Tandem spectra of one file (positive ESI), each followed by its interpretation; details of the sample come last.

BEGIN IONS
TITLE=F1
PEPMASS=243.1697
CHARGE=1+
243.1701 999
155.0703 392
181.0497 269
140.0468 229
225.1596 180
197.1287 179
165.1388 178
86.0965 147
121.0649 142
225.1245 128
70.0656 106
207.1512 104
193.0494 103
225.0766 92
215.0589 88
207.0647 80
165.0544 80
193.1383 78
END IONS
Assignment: Mass differences fit H2O to 225.1596, C2H6O to 197.1287. Fragments with one fitting formula: 165.1388 C10H17N2+, 86.0965 C5H12N+, 70.0656 C4H8N+. Retention 1.2 min.

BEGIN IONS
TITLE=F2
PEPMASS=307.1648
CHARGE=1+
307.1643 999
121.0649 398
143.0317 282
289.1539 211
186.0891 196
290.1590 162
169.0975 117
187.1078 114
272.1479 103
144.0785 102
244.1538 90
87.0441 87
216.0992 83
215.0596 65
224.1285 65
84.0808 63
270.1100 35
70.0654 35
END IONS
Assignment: Best ion formula, uncertain: C16H23N2O4+. (p = 0.59). Retention 0.8 min.
Peaks: 307.1643 = C16H23N2O4+ (precursor); 289.1539 = C16H21N2O3+ loss of H2O; 224.1285 = C12H18NO3+ loss of C4H5NO; 187.1078 = C8H15N2O3+; 169.0975 = C8H13N2O2+; 121.0649 = C8H9O+; 87.0441 = C4H7O2+; 84.0808 = C5H10N+; 70.0654 = C4H8N+

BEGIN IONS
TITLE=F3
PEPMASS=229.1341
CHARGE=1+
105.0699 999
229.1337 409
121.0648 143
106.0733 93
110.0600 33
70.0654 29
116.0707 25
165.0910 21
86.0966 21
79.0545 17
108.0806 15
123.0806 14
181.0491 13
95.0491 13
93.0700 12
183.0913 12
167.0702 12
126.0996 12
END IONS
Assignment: Best ion formula, uncertain: C14H17N2O+. The call may need more than this one scan. (p = 0.64). Retention 1.6 min.
Peaks: 229.1337 = C14H17N2O+ (precursor); 121.0648 = C8H9O+; 105.0699 = C8H9+

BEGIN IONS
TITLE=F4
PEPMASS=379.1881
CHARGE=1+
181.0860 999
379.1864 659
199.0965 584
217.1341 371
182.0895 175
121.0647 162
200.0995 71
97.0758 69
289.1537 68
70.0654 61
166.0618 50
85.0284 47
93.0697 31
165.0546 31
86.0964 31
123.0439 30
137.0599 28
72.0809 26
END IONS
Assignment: Mass differences fit C6H10O5 to 217.1341. Fragments with one fitting formula: 97.0758 C5H9N2+, 70.0654 C4H8N+. Retention 1.4 min.

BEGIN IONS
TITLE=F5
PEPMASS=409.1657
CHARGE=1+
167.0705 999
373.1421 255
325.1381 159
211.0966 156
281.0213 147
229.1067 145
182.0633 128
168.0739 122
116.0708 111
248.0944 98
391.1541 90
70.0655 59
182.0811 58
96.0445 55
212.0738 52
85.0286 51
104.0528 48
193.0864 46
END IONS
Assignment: Candidate ion formulas, none certain: C16H29N2O8S+ 0.08. Fragments with one fitting formula: 116.0708 C5H10NO2+, 85.0286 C4H5O2+, 70.0655 C4H8N+. Retention 0.8 min.

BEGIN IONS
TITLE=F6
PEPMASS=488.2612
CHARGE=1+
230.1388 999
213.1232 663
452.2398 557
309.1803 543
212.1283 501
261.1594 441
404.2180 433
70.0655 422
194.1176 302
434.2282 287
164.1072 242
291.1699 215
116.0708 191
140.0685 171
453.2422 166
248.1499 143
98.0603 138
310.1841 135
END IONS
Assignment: Likely formula C22H37N3O9 ([M+H]+, ion C22H38N3O9+). (p = 0.83). Retention 0.8 min.
Ranked candidates for C22H37N3O9 [M+H]+: CC(C)CC(NCC(=O)C(O)C(O)C(O)CO)C(=O)N1CCCC1C(=O)N1CCCC1C(=O)O (in silico) 9%; CCC(C)C(NCC(=O)C(O)C(O)C(O)CO)C(=O)N1CCCC1C(=O)N1CCCC1C(=O)O (in silico) 5%; other 86%
Peaks: 452.2398 = C22H34N3O7+ loss of 2 H2O; 434.2282 = C22H32N3O6+ loss of 3 H2O; 404.2180 = C21H30N3O5+ loss of CH8O4; 309.1803 = C16H25N2O4+; 291.1699 = C16H23N2O3+; 261.1594 = C15H21N2O2+; 248.1499 = C11H22NO5+; 230.1388 = C11H20NO4+; 213.1232 = C10H17N2O3+; 212.1283 = C11H18NO3+; 194.1176 = C11H16NO2+; 164.1072 = C10H14NO+; 116.0708 = C5H10NO2+; 98.0603 = C5H8NO+; 70.0655 = C4H8N+

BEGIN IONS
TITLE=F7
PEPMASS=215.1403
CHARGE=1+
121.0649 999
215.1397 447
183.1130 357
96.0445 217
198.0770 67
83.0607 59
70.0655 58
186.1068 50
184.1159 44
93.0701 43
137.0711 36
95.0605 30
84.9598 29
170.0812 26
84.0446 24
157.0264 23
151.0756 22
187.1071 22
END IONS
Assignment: Likely formula C10H18N2O3 ([M+H]+, ion C10H19N2O3+). This scan alone may not settle the call. (p = 0.72). Retention 0.8 min.
Peaks: 215.1397 = C10H19N2O3+ (precursor); 183.1130 = C9H15N2O2+ loss of CH4O; 121.0649 = C8H9O+ loss of C2H10N2O2; 96.0445 = C5H6NO+; 93.0701 = C7H9+; 83.0607 = C4H7N2+; 70.0655 = C4H8N+

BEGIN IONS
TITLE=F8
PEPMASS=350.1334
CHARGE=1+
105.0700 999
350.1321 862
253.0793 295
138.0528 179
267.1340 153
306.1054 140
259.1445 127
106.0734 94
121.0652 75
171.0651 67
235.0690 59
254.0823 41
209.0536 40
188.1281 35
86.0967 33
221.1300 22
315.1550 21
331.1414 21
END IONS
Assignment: Best ion formula, uncertain: C14H21N3NaO6+. This scan alone may not settle the call. (p = 0.51). Retention 0.7 min.
Peaks: 350.1321 = C14H21N3NaO6+ (precursor); 306.1054 = C12H17N3NaO5+ loss of C2H4O; 267.1340 = C13H19N2O4+ loss of CH2NNaO2; 253.0793 = C9H14N2NaO5+ loss of C5H7NO; 235.0690 = C9H12N2NaO4+; 171.0651 = C8H11O4+; 138.0528 = C5H9NNaO2+; 121.0652 = C8H9O+; 105.0700 = C8H9+

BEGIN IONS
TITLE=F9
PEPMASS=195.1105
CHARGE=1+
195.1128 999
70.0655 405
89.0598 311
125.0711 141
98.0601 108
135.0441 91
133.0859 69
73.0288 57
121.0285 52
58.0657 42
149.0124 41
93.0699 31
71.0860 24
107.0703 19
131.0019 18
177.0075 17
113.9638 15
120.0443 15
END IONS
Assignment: Fragments with one fitting formula: 89.0598 C4H9O2+, 73.0288 C3H5O2+, 71.0860 C5H11+, 70.0655 C4H8N+, 58.0657 C3H8N+. Retention 0.9 min.

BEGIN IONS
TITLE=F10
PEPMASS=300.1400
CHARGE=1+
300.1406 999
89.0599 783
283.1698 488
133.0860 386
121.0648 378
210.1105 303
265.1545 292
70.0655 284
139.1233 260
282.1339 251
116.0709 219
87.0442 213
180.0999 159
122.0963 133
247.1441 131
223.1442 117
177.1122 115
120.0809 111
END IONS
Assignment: Fragments with one fitting formula: 122.0963 C8H12N+, 120.0809 C8H10N+, 89.0599 C4H9O2+, 87.0442 C4H7O2+, 70.0655 C4H8N+. Retention 0.8 min.

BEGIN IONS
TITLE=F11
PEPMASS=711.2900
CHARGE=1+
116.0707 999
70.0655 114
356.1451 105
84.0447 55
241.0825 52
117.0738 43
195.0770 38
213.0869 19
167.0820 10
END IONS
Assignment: Fragments with one fitting formula: 116.0707 C5H10NO2+, 84.0447 C4H6NO+, 70.0655 C4H8N+. Retention 0.9 min.

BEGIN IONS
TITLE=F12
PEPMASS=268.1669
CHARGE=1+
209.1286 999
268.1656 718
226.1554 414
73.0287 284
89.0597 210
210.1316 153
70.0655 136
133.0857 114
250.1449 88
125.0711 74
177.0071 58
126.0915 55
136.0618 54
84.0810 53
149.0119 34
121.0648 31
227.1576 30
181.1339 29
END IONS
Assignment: Likely formula C13H21N3O3 ([M+H]+, ion C13H22N3O3+). (p = 0.76). Retention 1.3 min.
Peaks: 268.1656 = C13H22N3O3+ (precursor); 226.1554 = C11H20N3O2+ loss of C2H2O; 209.1286 = C11H17N2O2+ loss of C2H5NO; 126.0915 = C7H12NO+; 125.0711 = C6H9N2O+; 84.0810 = C5H10N+; 73.0287 = C3H5O2+; 70.0655 = C4H8N+

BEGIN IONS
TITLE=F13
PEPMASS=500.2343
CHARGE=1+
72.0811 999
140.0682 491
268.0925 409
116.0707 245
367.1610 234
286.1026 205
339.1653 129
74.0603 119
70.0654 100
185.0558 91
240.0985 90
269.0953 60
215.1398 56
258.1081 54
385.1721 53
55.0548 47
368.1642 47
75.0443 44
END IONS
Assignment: Best ion formula, uncertain: C21H34N5O9+. (p = 0.69). Retention 1.5 min.
Peaks: 385.1721 = C16H25N4O7+; 367.1610 = C16H23N4O6+; 286.1026 = C11H16N3O6+; 268.0925 = C11H14N3O5+; 258.1081 = C10H16N3O5+; 240.0985 = C10H14N3O4+; 215.1398 = C10H19N2O3+; 185.0558 = C7H9N2O4+; 116.0707 = C5H10NO2+; 75.0443 = C3H7O2+; 74.0603 = C3H8NO+; 72.0811 = C4H10N+; 70.0654 = C4H8N+; 55.0548 = C4H7+

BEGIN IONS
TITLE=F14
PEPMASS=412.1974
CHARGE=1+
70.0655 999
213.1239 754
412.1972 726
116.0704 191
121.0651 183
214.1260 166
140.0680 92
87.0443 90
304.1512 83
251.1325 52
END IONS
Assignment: Fragments with one fitting formula: 121.0651 C8H9O+, 116.0704 C5H10NO2+, 87.0443 C4H7O2+, 70.0655 C4H8N+. Retention 1.1 min.

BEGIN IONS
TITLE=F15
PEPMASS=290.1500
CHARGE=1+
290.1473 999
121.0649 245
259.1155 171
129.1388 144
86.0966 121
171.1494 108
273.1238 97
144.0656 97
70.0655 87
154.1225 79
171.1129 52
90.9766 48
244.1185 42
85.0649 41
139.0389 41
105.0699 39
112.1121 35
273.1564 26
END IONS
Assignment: Mass differences fit NH3 to 273.1238. Fragments with one fitting formula: 144.0656 C6H10NO3+, 112.1121 C7H14N+, 105.0699 C8H9+, 86.0966 C5H12N+, 70.0655 C4H8N+. Retention 1.4 min.

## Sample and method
Source: Homo sapiens
Mass spectrometer: Q Exactive
Extract: ethanol-water (9:1)
Material: feces
Time: day 9
Method: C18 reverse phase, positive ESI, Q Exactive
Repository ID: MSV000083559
